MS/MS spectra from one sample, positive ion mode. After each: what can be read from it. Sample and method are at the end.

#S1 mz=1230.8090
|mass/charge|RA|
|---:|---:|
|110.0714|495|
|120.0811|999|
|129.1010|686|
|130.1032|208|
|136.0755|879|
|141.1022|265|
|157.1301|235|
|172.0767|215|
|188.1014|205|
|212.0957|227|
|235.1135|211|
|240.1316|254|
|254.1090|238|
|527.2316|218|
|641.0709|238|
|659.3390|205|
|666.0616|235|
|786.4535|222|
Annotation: By mass alone: 141.1022 C7H13N2O+, 136.0755 C8H10NO+, 120.0811 C8H10N+. Often a marker: 136.0755 (tyrosine immonium), 120.0811 (phenylalanine immonium); isomers are possible. Observed at 6.5 min.

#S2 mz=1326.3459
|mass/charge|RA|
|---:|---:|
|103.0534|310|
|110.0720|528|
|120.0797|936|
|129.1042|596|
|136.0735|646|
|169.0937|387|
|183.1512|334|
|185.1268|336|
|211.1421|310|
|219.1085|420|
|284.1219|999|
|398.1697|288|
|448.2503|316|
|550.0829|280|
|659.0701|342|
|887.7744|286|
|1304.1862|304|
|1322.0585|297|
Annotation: By mass alone: 120.0797 C8H10N+, 103.0534 C8H7+. Often a marker: 120.0797 (phenylalanine immonium); isomers are possible. Observed at 6.5 min.

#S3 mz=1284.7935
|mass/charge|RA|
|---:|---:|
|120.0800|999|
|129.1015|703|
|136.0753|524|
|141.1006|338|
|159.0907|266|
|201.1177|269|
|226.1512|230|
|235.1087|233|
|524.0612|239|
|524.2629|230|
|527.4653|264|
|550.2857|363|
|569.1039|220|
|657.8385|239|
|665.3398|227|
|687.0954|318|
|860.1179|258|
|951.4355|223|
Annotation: By mass alone: 159.0907 C10H11N2+, 120.0800 C8H10N+. Often a marker: 159.0907 (tryptophan immonium), 120.0800 (phenylalanine immonium); isomers are possible. Observed at 6.5 min.

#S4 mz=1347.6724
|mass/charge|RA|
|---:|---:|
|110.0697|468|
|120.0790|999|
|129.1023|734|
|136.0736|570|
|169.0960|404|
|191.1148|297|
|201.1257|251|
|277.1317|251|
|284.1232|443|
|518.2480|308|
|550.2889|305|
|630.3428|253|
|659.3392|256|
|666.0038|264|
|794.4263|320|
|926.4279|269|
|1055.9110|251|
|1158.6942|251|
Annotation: Not annotated. Observed at 6.5 min.

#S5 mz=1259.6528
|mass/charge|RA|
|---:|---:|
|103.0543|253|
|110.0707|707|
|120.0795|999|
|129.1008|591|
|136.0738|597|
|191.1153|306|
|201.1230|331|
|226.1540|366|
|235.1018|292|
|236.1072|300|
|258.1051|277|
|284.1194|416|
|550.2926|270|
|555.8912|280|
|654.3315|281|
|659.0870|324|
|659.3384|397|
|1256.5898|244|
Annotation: By mass alone: 120.0795 C8H10N+, 103.0543 C8H7+. Often a marker: 120.0795 (phenylalanine immonium); isomers are possible. Observed at 6.5 min.

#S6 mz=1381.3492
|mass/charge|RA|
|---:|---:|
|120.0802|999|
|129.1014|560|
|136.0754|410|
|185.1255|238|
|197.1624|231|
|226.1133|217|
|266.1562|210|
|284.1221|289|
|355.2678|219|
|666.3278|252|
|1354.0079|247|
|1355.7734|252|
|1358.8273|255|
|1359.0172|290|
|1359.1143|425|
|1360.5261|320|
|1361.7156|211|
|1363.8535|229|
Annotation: By mass alone: 136.0754 C8H10NO+, 120.0802 C8H10N+. Often a marker: 136.0754 (tyrosine immonium), 120.0802 (phenylalanine immonium); isomers are possible. Observed at 6.5 min.

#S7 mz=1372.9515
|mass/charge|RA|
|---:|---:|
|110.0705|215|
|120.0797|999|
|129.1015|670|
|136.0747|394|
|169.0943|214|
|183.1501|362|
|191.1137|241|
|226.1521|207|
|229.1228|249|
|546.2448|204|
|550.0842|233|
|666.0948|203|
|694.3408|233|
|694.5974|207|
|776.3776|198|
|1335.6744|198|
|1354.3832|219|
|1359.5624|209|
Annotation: By mass alone: 120.0797 C8H10N+, 110.0705 C5H8N3+. Often a marker: 120.0797 (phenylalanine immonium), 110.0705 (histidine immonium); isomers are possible. Observed at 6.5 min.

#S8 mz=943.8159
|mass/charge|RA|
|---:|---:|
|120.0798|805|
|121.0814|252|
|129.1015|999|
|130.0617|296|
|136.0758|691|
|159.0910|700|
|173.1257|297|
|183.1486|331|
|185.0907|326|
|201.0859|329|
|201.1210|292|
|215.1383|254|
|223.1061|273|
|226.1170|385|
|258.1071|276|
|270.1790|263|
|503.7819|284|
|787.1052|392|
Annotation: By mass alone: 159.0910 C10H11N2+, 136.0758 C8H10NO+, 120.0798 C8H10N+. Often a marker: 159.0910 (tryptophan immonium), 136.0758 (tyrosine immonium), 120.0798 (phenylalanine immonium); isomers are possible. Observed at 6.5 min.

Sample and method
Organism or sample type: Mus musculus
MS platform: maXis
Preparation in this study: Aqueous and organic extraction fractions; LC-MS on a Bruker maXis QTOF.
Extract: aqueous
Title: Mouse dataset
Tags: Mouse
